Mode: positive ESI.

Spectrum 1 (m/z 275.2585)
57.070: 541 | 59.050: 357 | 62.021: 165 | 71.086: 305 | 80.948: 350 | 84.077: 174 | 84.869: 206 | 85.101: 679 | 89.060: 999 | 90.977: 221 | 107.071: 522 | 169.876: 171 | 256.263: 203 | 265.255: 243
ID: Tentatively 2-(2-dodecoxyethoxy)ethanol, CCCCCCCCCCCCOCCOCCO or a related isomer (C16H34O3, [M+H]+). Class: Organooxygen compounds. Elutes at 6.1 min.
Structure candidates for C16H34O3 [M+H]+, most likely first: 2-(2-dodecoxyethoxy)ethanol, CCCCCCCCCCCCOCCOCCO, p=0.61 | 3-dodecoxy-2-methoxypropan-1-ol, CCCCCCCCCCCCOCC(CO)OC, p=0.09 | not listed, p=0.30
Peak assignments: 107.071: C4H11O3+ | 85.101: C6H13+ | 71.086: C5H11+ | 59.050: C3H7O+ | 57.070: C4H9+

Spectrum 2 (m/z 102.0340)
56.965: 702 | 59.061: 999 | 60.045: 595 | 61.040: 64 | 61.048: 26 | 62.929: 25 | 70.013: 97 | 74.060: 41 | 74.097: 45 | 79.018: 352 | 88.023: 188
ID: Unassigned. Elutes at 6.0 min.

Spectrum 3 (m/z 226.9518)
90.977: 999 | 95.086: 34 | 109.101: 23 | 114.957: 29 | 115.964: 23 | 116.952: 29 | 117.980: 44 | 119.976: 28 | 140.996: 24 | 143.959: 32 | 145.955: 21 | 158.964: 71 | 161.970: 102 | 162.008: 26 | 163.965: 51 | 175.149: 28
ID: Likely inorganic or metal-containing ion. Elutes at 5.7 min.

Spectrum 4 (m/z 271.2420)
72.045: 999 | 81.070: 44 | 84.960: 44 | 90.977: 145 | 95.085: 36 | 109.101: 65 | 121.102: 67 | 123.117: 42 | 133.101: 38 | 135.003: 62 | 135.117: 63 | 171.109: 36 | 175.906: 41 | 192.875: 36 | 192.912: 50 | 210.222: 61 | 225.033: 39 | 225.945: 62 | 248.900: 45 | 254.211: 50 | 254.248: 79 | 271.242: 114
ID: Best ion formula, uncertain: C20H31+. This scan alone may not settle the call. Some main peaks are unassigned, so the spectrum may be mixed. Elutes at 4.5 min.

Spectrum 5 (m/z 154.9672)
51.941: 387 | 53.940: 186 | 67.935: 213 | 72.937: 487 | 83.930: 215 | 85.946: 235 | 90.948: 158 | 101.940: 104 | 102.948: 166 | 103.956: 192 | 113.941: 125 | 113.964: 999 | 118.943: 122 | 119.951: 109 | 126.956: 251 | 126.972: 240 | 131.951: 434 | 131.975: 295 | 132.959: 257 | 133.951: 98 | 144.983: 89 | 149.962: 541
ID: Likely inorganic or metal-containing ion. Elutes at 9.1 min.
